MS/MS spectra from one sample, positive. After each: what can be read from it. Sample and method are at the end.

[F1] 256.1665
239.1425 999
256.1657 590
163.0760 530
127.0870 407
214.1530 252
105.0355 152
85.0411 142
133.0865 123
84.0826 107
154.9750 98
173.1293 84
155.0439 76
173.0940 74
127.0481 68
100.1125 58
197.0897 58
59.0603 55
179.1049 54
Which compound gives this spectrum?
Low-mass fragments fit 133.0865 C6H13O3+, 127.0870 C6H11N2O+, 100.1125 C6H14N+, 59.0603 C2H7N2+. RT 18.0 min.

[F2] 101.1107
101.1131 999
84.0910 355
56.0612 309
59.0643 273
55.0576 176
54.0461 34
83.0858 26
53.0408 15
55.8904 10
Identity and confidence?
Mass differences fit C3H6 to 59.0643. RT 18.0 min.

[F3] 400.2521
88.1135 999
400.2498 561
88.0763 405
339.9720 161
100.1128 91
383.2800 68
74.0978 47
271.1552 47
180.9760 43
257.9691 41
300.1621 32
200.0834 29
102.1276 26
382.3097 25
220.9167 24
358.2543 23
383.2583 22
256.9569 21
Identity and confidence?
Low-mass fragments fit 100.1128 C6H14N+, 88.0763 C4H10NO+. RT 18.1 min.

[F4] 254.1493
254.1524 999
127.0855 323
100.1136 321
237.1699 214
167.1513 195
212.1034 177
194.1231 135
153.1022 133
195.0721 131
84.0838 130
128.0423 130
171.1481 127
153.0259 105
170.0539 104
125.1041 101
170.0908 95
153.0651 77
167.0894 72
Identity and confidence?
Mass differences fit C3H6 to 212.1034. RT 18.1 min.

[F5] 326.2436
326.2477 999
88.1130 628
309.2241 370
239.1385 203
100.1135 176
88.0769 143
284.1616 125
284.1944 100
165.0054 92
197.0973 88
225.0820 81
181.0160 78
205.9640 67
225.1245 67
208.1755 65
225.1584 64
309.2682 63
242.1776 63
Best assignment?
Low-mass fragments fit 88.1130 C5H14N+. RT 18.2 min.

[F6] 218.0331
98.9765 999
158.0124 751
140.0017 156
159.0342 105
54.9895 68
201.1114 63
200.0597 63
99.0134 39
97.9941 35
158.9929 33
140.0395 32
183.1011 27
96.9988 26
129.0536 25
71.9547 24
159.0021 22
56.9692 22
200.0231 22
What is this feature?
Likely calcium adduct ion: CaC6H12NO5+. (p = 0.62). RT 18.4 min.

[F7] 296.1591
296.1595 999 C14H22N3O4+ precursor
149.0227 876 C8H5O3+
100.1130 428 C6H14N+
254.1493 302 C12H20N3O3+ (loss of C2H2O)
279.1780 280
279.1575 237 C14H21N3O3+•
166.0092 204
205.0841 157 C10H11N3O2+•
254.1847 130
184.0174 130
84.0815 127 C5H10N+
197.1265 125
195.1095 99
195.0780 92
240.0816 91
213.1481 79 C12H21O3+ (loss of C2HN3O)
212.1054 76
209.1635 76
Which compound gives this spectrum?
Tentative composition C14H22N3O4+. This spectrum alone may not be enough to confirm it. (p = 0.72). RT 20.0 min.
Chance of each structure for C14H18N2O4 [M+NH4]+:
- tyrosyl-proline, NC(Cc1ccc(O)cc1)C(=O)N1CCCC1C(=O)O 0.10
- prolyltyrosine, O=C(O)C(Cc1ccc(O)cc1)NC(=O)C1CCCN1 0.03
- other 0.87

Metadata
Organism or sample type: Homo sapiens
Study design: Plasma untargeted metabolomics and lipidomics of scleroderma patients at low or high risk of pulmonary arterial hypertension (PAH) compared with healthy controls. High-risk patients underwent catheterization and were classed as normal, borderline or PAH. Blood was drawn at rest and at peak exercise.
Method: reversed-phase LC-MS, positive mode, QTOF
Clinical group: healthy control
Material: plasma
Treatment: rest
Project: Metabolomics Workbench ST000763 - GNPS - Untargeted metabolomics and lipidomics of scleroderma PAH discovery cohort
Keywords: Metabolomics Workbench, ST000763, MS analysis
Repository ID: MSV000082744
